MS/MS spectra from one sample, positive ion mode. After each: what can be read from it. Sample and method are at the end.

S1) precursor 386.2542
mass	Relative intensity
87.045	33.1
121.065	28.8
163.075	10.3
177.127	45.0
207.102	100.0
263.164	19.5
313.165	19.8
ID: Tentatively Cc1cc(CCC(=O)OCCOCCOCCO)cc(C(C)(C)C)c1O or a related isomer (C20H32O6, [M+NH4]+). Likely class: Benzene and substituted derivatives. Confidence 0.53. RT = 322 s.
Candidates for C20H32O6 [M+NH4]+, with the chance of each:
  Cc1cc(CCC(=O)OCCOCCOCCO)cc(C(C)(C)C)c1O (47%)
  not listed (53%)
Peak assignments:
  313.165: C16H25O6+ (loss of C4H11N)
  207.102: C12H15O3+
  177.127: C12H17O+
  163.075: C10H11O2+
  121.065: C8H9O+
  87.045: C4H7O2+

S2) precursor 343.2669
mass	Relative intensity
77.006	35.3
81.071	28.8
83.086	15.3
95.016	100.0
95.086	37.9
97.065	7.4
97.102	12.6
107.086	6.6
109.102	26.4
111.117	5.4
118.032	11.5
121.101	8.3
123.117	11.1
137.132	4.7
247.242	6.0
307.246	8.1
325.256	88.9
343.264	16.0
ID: C20H39O2S+; most likely C20H38O2S as [M+H]+. No structure assigned. Confidence 0.74. RT = 339 s.
Candidates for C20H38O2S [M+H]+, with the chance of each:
  CCCCCC=CCC=CCCCCCCCCS(=O)CCO (in silico) (18%)
  not listed (82%)
Peak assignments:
  343.264: C20H39O2S+ precursor
  325.256: C20H37OS+ (loss of H2O)
  307.246: C20H35S+ (loss of 2 H2O)
  247.242: C18H31+ (loss of C2H8O2S)
  137.132: C10H17+
  123.117: C9H15+
  121.101: C9H13+
  111.117: C8H15+
  109.102: C8H13+
  107.086: C8H11+
  97.102: C7H13+
  97.065: C6H9O+
  95.086: C7H11+
  95.016: C2H7O2S+
  83.086: C6H11+
  81.071: C6H9+
  77.006: C2H5OS+

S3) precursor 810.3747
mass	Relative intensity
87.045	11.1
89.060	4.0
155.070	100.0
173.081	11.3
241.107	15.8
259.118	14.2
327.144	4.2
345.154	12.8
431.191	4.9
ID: Likely CC(O)CC(=O)OC(C)CC(=O)OC(C)CC(=O)OC(C)CC(=O)OC(C)CC(=O)OC(C)CC(=O)OC(C)CC(=O)OC(C)CC(=O)OC(C)CC(=O)O (C36H56O19, [M+NH4]+). Likely class: Carboxylic acids and derivatives. Confidence 0.75. RT = 333 s.
Candidates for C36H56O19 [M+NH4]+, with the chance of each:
  CC(O)CC(=O)OC(C)CC(=O)OC(C)CC(=O)OC(C)CC(=O)OC(C)CC(=O)OC(C)CC(=O)OC(C)CC(=O)OC(C)CC(=O)OC(C)CC(=O)O (75%)
  not listed (25%)
Peak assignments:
  431.191: C20H31O10+
  345.154: C16H25O8+
  327.144: C16H23O7+
  259.118: C12H19O6+
  241.107: C12H17O5+
  173.081: C8H13O4+
  155.070: C8H11O3+
  89.060: C4H9O2+
  87.045: C4H7O2+

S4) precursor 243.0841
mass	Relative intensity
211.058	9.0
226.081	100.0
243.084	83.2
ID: C15H15OS+; most likely C15H14OS as [M+H]+. No structure assigned. Confidence 0.88. RT = 335 s.
Candidates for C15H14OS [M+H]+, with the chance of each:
  9,9-dimethylthioxanthene 10-oxide, CC1(C)c2ccccc2S(=O)c2ccccc21 (10%)
  2,7-dimethyl-9H-thioxanthene 10-oxide, Cc1ccc2c(c1)Cc1cc(C)ccc1S2=O (7%)
  2-ethyl-8-methyldibenzothiophene 5-oxide, CCc1ccc2c(c1)-c1cc(C)ccc1S2=O (4%)
  1,2-dimethyl-9H-thioxanthene 10-oxide, Cc1ccc2c(c1C)Cc1ccccc1S2=O (4%)
  not listed (75%)
Peak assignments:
  243.084: C15H15OS+ precursor
  226.081: C15H14S+•
  211.058: C14H11S+ (loss of CH4O)

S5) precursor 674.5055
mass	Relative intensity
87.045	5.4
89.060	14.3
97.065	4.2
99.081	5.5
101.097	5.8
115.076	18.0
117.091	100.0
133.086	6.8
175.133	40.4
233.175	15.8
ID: [M+NH4]+ of C33H68O12; best candidate, uncertain: PPG (11), CC(O)COC(C)COC(C)COC(C)COC(C)COC(C)COC(C)COC(C)COC(C)COC(C)COC(C)CO. Likely class: Organooxygen compounds. Confidence 0.70. RT = 335 s.
Candidates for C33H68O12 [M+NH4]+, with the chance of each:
  PPG (11), CC(O)COC(C)COC(C)COC(C)COC(C)COC(C)COC(C)COC(C)COC(C)COC(C)COC(C)CO (70%)
  not listed (30%)
Peak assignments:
  233.175: C12H25O4+
  175.133: C9H19O3+
  133.086: C6H13O3+
  117.091: C6H13O2+
  115.076: C6H11O2+
  101.097: C6H13O+
  99.081: C6H11O+
  97.065: C6H9O+
  89.060: C4H9O2+
  87.045: C4H7O2+

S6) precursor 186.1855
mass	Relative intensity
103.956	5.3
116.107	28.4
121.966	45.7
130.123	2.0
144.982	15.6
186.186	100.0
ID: C11H24NO+; most likely C11H23NO as [M+H]+. No structure assigned. RT = 337 s

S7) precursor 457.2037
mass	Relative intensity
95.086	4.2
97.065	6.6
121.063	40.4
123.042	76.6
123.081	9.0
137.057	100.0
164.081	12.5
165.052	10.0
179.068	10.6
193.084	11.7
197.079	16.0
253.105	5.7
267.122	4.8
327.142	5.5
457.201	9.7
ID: C20H34NaO10+; most likely C20H34O10 as [M+Na]+. No structure assigned. Confidence 0.83. RT = 336 s.
Peak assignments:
  457.201: C20H34NaO10+ precursor
  327.142: C14H24NaO7+
  267.122: C12H20NaO5+
  253.105: C11H18NaO5+
  197.079: C8H14NaO4+
  193.084: C9H14NaO3+
  179.068: C8H12NaO3+
  165.052: C7H10NaO3+
  137.057: C6H10NaO2+
  123.081: C8H11O+
  123.042: C5H8NaO2+
  121.063: C6H10NaO+
  97.065: C6H9O+
  95.086: C7H11+

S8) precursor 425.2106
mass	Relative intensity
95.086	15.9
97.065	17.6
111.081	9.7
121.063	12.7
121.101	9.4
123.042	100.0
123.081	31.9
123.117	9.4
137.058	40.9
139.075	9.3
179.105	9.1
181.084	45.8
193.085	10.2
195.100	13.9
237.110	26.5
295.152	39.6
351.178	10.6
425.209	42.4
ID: Low-mass fragments fit 123.117 C9H15+, 121.101 C9H13+, 97.065 C6H9O+, 95.086 C7H11+. No formula scored well. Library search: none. RT = 326 s

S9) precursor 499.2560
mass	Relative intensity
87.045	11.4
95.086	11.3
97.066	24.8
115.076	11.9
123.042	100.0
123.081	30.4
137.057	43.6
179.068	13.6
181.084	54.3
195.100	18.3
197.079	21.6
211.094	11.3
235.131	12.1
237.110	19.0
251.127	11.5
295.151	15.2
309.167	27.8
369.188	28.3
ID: Low-mass fragments fit 97.066 C6H9O+, 95.086 C7H11+, 87.045 C4H7O2+. No formula scored well. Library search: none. RT = 325 s

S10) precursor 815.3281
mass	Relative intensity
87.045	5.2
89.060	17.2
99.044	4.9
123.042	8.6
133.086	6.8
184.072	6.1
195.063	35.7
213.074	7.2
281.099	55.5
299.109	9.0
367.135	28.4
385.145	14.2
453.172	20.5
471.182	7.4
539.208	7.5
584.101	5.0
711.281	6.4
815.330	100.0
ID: Likely CC(O)CC(=O)OC(C)CC(=O)OC(C)CC(=O)OC(C)CC(=O)OC(C)CC(=O)OC(C)CC(=O)OC(C)CC(=O)OC(C)CC(=O)OC(C)CC(=O)O (C36H56O19, [M+Na]+). Likely class: Carboxylic acids and derivatives. Confidence 0.76. RT = 334 s.
Candidates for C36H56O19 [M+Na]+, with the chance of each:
  CC(O)CC(=O)OC(C)CC(=O)OC(C)CC(=O)OC(C)CC(=O)OC(C)CC(=O)OC(C)CC(=O)OC(C)CC(=O)OC(C)CC(=O)OC(C)CC(=O)O (76%)
  not listed (24%)
Peak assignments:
  815.330: C36H56NaO19+ precursor
  453.172: C20H30NaO10+
  385.145: C25H21O4+
  367.135: C25H19O3+
  299.109: C21H15O2+
  281.099: C12H18NaO6+
  213.074: C8H14NaO5+
  195.063: C8H12NaO4+
  133.086: C6H13O3+
  123.042: C5H8NaO2+
  99.044: C5H7O2+
  89.060: C4H9O2+
  87.045: C4H7O2+

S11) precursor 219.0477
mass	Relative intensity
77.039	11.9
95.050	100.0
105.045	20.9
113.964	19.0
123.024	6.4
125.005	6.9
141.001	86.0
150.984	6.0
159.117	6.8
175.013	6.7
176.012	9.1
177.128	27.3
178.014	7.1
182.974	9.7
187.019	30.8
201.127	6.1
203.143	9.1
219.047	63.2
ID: Tentative composition C12H11O2S+. The call may need more than this one scan. Confidence 0.66. RT = 324 s.
Peak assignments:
  219.047: C12H11O2S+ precursor
  141.001: C6H5O2S+ (loss of C6H6)
  125.005: C6H5OS+ (loss of C6H6O)
  95.050: C6H7O+
  77.039: C6H5+

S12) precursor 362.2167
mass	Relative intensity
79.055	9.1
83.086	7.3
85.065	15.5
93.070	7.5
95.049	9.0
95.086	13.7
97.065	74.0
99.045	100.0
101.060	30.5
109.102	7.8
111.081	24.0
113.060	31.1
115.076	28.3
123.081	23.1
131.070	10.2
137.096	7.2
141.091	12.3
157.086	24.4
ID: C17H32NO7+; most likely C17H28O7 as [M+NH4]+. No structure assigned. Confidence 0.77. RT = 330 s.
Peak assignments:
  157.086: C8H13O3+
  141.091: C8H13O2+
  137.096: C9H13O+
  131.070: C6H11O3+
  123.081: C8H11O+
  115.076: C6H11O2+
  113.060: C6H9O2+
  111.081: C7H11O+
  109.102: C8H13+
  101.060: C5H9O2+
  99.045: C5H7O2+
  97.065: C6H9O+
  95.086: C7H11+
  95.049: C6H7O+
  93.070: C7H9+
  85.065: C5H9O+
  83.086: C6H11+
  79.055: C6H7+

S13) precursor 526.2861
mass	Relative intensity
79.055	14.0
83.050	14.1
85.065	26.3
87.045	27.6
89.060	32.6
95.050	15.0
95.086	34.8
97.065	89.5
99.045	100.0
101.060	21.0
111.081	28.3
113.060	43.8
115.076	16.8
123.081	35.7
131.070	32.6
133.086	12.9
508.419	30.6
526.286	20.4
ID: Ranked ion formulas (unconfirmed): C23H44NO12+ (95% of fragment height); C27H44NO7S+ (95% of fragment height). Assuming C23H44NO12+: assigned ions: 133.086 C6H13O3+, 131.070 C6H11O3+, 123.081 C8H11O+, 115.076 C6H11O2+, 113.060 C6H9O2+, 111.081 C7H11O+, 101.060 C5H9O2+, 99.045 C5H7O2+, 97.065 C6H9O+, 95.086 C7H11+, 95.050 C6H7O+, 89.060 C4H9O2+, 87.045 C4H7O2+, 85.065 C5H9O+, 83.050 C5H7O+, 79.055 C6H7+. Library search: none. RT = 335 s

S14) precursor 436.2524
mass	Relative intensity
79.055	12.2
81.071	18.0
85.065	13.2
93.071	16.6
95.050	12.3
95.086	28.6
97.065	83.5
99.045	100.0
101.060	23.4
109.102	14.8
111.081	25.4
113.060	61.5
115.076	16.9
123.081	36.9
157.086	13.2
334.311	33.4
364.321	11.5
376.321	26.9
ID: C20H38NO9+; most likely C20H34O9 as [M+NH4]+. No structure assigned. Confidence 0.85. RT = 332 s.
Peak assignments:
  157.086: C8H13O3+
  123.081: C8H11O+
  115.076: C6H11O2+
  113.060: C6H9O2+
  111.081: C7H11O+
  109.102: C8H13+
  101.060: C5H9O2+
  99.045: C5H7O2+
  97.065: C6H9O+
  95.086: C7H11+
  95.050: C6H7O+
  93.071: C7H9+
  85.065: C5H9O+
  81.071: C6H9+
  79.055: C6H7+

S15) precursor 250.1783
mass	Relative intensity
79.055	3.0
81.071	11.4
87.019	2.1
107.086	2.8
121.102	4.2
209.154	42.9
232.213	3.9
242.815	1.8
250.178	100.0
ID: Tentatively 13-aminotridec-8-enoic acid, NCCCCC=CCCCCCCC(=O)O or a related isomer (C13H25NO2, [M+Na]+). Another ion of the same compound would help confirm this. Confidence 0.54. RT = 329 s.
Peak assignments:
  250.178: C13H25NNaO2+ precursor
  209.154: C13H21O2+ (loss of H4NNa)
  121.102: C9H13+
  107.086: C8H11+
  81.071: C6H9+
  79.055: C6H7+

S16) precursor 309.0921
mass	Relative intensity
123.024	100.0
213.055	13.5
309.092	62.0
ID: C19H14FO3+; most likely C19H13FO3 as [M+H]+. No structure assigned. Confidence 0.77. RT = 341 s.
Candidates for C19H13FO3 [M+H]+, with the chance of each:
  (4-fluorophenyl)-[4-(4-hydroxyphenoxy)phenyl]methanone, O=C(c1ccc(F)cc1)c1ccc(Oc2ccc(O)cc2)cc1 (13%)
  not listed (87%)
Peak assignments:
  309.092: C19H14FO3+ precursor
  213.055: C13H9O3+ (loss of C6H5F)

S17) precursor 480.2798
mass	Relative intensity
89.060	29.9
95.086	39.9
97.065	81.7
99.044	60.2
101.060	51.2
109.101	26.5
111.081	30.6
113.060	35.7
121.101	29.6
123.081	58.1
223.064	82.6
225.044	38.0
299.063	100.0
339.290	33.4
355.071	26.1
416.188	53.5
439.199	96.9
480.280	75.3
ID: Low-mass fragments fit 123.081 C8H11O+, 121.101 C9H13+, 113.060 C6H9O2+, 109.101 C8H13+, 101.060 C5H9O2+, 95.086 C7H11+, 89.060 C4H9O2+. Possible markers: 89.060 (polyethylene glycol unit). No formula scored well. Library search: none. RT = 337 s

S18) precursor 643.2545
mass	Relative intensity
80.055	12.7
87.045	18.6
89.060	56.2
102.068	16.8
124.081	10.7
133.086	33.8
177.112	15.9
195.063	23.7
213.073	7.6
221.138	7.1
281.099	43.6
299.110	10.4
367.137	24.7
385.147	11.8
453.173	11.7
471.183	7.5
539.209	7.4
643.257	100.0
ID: Likely CC(O)CC(=O)OC(C)CC(=O)OC(C)CC(=O)OC(C)CC(=O)OC(C)CC(=O)OC(C)CC(=O)OC(C)CC(=O)O (C28H44O15, [M+Na]+). Likely class: Carboxylic acids and derivatives. This scan alone may not settle the call. Confidence 0.72. RT = 322 s.
Candidates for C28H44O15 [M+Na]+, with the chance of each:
  CC(O)CC(=O)OC(C)CC(=O)OC(C)CC(=O)OC(C)CC(=O)OC(C)CC(=O)OC(C)CC(=O)OC(C)CC(=O)O (72%)
  not listed (28%)
Peak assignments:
  643.257: C28H44NaO15+ precursor
  539.209: C24H36NaO12+
  471.183: C20H32NaO11+
  453.173: C20H30NaO10+
  385.147: C16H26NaO9+
  367.137: C16H24NaO8+
  299.110: C12H20NaO7+
  281.099: C12H18NaO6+
  221.138: C10H21O5+
  213.073: C8H14NaO5+
  195.063: C8H12NaO4+
  177.112: C8H17O4+
  133.086: C6H13O3+
  89.060: C4H9O2+
  87.045: C4H7O2+

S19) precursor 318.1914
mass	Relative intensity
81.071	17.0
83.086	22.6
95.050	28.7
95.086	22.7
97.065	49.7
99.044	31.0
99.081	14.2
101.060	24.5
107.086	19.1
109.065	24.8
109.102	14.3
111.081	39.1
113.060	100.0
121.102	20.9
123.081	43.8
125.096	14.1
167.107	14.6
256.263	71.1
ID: Low-mass fragments fit 121.102 C9H13+, 109.102 C8H13+, 107.086 C8H11+, 101.060 C5H9O2+, 99.081 C6H11O+, 99.044 C5H7O2+, 97.065 C6H9O+, 95.086 C7H11+, 95.050 C6H7O+, 83.086 C6H11+, 81.071 C6H9+. No formula scored well. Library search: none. RT = 323 s

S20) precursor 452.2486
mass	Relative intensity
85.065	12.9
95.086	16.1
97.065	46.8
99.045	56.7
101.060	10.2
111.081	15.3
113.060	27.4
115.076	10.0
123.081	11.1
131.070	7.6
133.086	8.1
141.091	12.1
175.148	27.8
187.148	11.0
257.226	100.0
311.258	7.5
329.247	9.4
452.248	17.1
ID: C20H38NO10+; most likely C20H34O10 as [M+NH4]+. No structure assigned. Another ion of the same compound would help confirm this. Confidence 0.80. RT = 336 s.
Peak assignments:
  452.248: C20H38NO10+ precursor
  311.258: C19H35O3+
  257.226: C19H29+
  187.148: C14H19+
  175.148: C13H19+
  141.091: C8H13O2+
  133.086: C6H13O3+
  131.070: C6H11O3+
  123.081: C8H11O+
  115.076: C6H11O2+
  113.060: C6H9O2+
  111.081: C7H11O+
  101.060: C5H9O2+
  99.045: C5H7O2+
  97.065: C6H9O+
  95.086: C7H11+
  85.065: C5H9O+

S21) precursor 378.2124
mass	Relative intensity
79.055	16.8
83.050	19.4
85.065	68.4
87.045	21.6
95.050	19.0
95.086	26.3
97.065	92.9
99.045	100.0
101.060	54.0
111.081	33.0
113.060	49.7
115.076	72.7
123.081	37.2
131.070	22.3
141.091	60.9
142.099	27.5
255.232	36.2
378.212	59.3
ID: Tentative composition C17H32NO8+. This scan alone may not settle the call. Confidence 0.87. RT = 338 s.
Candidates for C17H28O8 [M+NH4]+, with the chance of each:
  C(OCC(COCC1CO1)(COCC1CO1)COCC1CO1)C1CO1 (20%)
  not listed (80%)
Peak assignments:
  378.212: C17H32NO8+ precursor
  141.091: C8H13O2+
  131.070: C6H11O3+
  123.081: C8H11O+
  115.076: C6H11O2+
  113.060: C6H9O2+
  111.081: C7H11O+
  101.060: C5H9O2+
  99.045: C5H7O2+
  97.065: C6H9O+
  95.086: C7H11+
  95.050: C6H7O+
  87.045: C4H7O2+
  85.065: C5H9O+
  83.050: C5H7O+
  79.055: C6H7+

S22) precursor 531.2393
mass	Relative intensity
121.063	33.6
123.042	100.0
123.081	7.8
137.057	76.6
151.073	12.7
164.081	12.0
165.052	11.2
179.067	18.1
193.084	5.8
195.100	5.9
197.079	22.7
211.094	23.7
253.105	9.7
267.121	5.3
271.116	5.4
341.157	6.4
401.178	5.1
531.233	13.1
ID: Ranked ion formulas (unconfirmed): C27H40NaO7S+ (100% of fragment height). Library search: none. RT = 335 s

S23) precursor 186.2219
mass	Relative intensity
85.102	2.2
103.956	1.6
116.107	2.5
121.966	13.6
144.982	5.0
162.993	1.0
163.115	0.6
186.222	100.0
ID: Tentative composition C12H28N+. RT = 323 s

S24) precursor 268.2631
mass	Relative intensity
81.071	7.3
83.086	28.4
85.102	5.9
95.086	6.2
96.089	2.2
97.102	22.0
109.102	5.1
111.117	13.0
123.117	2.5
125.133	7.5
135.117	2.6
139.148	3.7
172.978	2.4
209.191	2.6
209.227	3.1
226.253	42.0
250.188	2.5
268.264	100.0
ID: Tentative composition C17H34NO+. Confidence 0.86. RT = 333 s.
Peak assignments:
  268.264: C17H34NO+ precursor
  226.253: C15H32N+ (loss of C2H2O)
  209.227: C15H29+ (loss of C2H5NO)
  209.191: C14H25O+ (loss of C3H9N)
  139.148: C10H19+
  135.117: C10H15+
  125.133: C9H17+
  123.117: C9H15+
  111.117: C8H15+
  109.102: C8H13+
  97.102: C7H13+
  95.086: C7H11+
  85.102: C6H13+
  83.086: C6H11+
  81.071: C6H9+

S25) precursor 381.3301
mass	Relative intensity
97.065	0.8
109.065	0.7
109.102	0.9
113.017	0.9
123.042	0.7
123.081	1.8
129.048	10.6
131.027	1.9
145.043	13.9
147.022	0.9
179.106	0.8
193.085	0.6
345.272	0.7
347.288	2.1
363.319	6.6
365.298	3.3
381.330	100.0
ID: Low-mass fragments fit 109.102 C8H13+, 109.065 C7H9O+, 97.065 C6H9O+. No formula scored well. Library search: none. RT = 330 s

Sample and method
MS platform: Q Exactive
Study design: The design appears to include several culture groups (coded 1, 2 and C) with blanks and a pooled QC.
Run type: blank
Study: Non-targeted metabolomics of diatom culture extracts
